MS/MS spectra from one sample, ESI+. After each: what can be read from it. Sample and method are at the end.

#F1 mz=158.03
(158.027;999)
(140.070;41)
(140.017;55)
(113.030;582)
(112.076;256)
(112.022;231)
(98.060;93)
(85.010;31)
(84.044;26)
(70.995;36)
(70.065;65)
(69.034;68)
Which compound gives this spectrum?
No formula scored well. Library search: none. Elutes at 7.5 min.

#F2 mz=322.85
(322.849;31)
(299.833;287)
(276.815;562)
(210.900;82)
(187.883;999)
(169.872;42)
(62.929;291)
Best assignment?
Likely inorganic or metal-containing ion. Elutes at 7.5 min.

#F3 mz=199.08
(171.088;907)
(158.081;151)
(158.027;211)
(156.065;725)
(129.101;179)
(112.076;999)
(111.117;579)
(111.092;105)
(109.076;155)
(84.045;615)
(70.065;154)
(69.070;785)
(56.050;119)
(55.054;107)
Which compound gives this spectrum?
By mass alone: 111.117 C8H15+, 69.070 C5H9+, 55.054 C4H7+. No formula scored well. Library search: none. Elutes at 7.5 min.

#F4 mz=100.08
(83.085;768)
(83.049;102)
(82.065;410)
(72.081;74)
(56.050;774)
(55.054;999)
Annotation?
No formula scored well. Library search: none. Elutes at 7.5 min.

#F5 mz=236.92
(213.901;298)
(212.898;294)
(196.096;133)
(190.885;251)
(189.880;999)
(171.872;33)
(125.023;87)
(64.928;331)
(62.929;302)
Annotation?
Likely inorganic or metal-containing ion. Elutes at 7.6 min.

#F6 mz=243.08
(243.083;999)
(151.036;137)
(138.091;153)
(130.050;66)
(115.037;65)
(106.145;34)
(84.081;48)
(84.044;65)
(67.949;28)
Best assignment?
By mass alone: 138.091 C8H12NO+, 130.050 C5H8NO3+, 84.081 C5H10N+, 84.044 C4H6NO+. Possible markers: 84.081 (lysine or pipecolate immonium), 84.044 (glutamate or glutamine fragment). No formula scored well. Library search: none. Elutes at 7.6 min.

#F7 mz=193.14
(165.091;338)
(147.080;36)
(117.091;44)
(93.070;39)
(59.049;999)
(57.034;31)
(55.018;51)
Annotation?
No formula scored well. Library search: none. Elutes at 7.6 min.

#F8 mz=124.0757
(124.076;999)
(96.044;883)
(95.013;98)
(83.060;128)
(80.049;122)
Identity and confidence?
By mass alone: 96.044 C5H6NO+, 83.060 C4H7N2+, 80.049 C5H6N+. No formula scored well. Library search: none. Elutes at 7.6 min.

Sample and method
Sample origin: Homo sapiens
MS platform: Q Exactive
Study design: Spot urine samples from patients in a resistant hypertension study were profiled by LC-MS/MS to validate screening for antihypertensive drugs and to annotate endogenous molecular families. The samples are observational with no intervention group; a pooled sample is also included.
This injection: smoking: NonSmoker; method: pHILIC, Q Exactive, positive mode MS/MS; extract: chloroform/methanol/water (1:3:1); clinical group: resistant hypertension patients; material: urine
Title: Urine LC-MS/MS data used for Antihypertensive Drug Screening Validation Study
